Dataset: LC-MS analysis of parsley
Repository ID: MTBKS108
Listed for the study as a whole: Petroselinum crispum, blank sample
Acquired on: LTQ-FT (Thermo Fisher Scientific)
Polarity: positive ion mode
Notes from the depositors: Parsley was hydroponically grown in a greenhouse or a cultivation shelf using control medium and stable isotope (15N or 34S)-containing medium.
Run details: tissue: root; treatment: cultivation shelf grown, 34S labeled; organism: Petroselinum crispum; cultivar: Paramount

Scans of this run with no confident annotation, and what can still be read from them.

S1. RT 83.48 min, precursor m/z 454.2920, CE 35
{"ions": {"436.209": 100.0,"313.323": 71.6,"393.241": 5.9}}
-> Ion formula probably C21H45NO7P+. This scan alone may not settle the call. Much of the strong signal is not assigned to this ion.

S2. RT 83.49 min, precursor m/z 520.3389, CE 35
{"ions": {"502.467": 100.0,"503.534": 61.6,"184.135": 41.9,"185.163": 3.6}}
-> Ion formula probably C26H51NO7P+. This scan alone may not settle the call. Much of the strong signal is not assigned to this ion.

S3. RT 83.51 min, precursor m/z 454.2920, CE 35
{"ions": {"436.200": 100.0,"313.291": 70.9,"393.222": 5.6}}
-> Ion formula probably C21H45NO7P+. This scan alone may not settle the call. Much of the strong signal is not assigned to this ion.

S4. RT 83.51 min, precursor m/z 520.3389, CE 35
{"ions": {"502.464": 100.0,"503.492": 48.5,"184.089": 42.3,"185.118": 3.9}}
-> Ion formula probably C26H51NO7P+. Much of the strong signal is not assigned to this ion.

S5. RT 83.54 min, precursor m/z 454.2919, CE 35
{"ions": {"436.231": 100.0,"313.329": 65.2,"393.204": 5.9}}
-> Ion formula probably C21H45NO7P+. Much of the strong signal is not assigned to this ion.

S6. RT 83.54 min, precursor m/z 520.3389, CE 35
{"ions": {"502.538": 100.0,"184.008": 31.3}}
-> Ion formula probably C26H51NO7P+. Much of the strong signal is not assigned to this ion.

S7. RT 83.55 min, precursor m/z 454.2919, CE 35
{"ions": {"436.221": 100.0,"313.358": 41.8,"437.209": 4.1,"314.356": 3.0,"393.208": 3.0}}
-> Ion formula probably C21H45NO7P+. Much of the strong signal is not assigned to this ion.

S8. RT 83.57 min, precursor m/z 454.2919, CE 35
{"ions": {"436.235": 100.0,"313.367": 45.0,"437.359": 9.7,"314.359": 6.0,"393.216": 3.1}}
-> Ion formula probably C21H45NO7P+. This scan alone may not settle the call. Much of the strong signal is not assigned to this ion.

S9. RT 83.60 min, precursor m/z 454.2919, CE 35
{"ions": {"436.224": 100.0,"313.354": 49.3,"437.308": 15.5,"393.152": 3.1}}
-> Ion formula probably C21H45NO7P+. Much of the strong signal is not assigned to this ion.

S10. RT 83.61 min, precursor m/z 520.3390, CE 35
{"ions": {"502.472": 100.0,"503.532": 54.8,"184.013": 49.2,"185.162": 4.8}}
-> Ion formula probably C26H51NO7P+. Much of the strong signal is not assigned to this ion.

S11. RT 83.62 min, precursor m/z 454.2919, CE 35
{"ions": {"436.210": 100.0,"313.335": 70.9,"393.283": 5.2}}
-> Ion formula probably C21H45NO7P+. Much of the strong signal is not assigned to this ion.

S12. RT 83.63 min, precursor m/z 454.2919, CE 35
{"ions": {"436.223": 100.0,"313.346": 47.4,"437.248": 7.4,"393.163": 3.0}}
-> Ion formula probably C21H45NO7P+. This scan alone may not settle the call. Much of the strong signal is not assigned to this ion.

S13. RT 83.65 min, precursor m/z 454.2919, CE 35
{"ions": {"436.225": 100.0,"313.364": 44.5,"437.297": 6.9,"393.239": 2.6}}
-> Ion formula probably C21H45NO7P+. Much of the strong signal is not assigned to this ion.

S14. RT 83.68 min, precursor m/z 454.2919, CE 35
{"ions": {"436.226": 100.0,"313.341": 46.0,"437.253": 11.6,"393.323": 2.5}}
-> Ion formula probably C21H45NO7P+. Much of the strong signal is not assigned to this ion.

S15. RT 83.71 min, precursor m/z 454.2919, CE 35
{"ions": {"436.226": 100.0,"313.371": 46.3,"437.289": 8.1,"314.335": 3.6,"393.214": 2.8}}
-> Ion formula probably C21H45NO7P+. Much of the strong signal is not assigned to this ion.
